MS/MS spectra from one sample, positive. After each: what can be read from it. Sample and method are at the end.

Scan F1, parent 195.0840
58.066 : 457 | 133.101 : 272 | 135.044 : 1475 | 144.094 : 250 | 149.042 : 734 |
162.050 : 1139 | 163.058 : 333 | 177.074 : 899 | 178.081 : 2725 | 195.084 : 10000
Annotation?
Ion formula probably C11H15OS+. Estimated probability 0.81. RT 158 s.
Annotated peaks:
m/z 195.084 C11H15OS+ (precursor)
m/z 178.081 C11H14S+•
m/z 177.074 C11H13S+ loss of H2O
m/z 163.058 C10H11S+ loss of CH4O
m/z 162.050 C10H10S+•
m/z 149.042 C9H9S+ loss of C2H6O
m/z 133.101 C10H13+ loss of CH2OS

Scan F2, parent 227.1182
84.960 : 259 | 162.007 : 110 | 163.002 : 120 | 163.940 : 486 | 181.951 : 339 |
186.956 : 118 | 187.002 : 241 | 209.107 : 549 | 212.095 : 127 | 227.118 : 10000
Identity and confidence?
Ion formula probably C14H15N2O+. RT 159 s.

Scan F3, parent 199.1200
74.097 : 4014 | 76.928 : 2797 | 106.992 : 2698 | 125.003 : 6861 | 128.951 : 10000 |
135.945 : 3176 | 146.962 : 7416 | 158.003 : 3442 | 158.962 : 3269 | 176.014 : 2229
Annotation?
By mass alone: 74.097 C4H12N+. RT 160 s.

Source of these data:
Source given for the study: environmental samples
Instrument: Q Exactive
Preparation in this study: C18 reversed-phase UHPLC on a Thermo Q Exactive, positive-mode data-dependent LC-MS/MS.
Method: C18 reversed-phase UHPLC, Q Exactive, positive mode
Dataset: EMP 500 Metabolomics
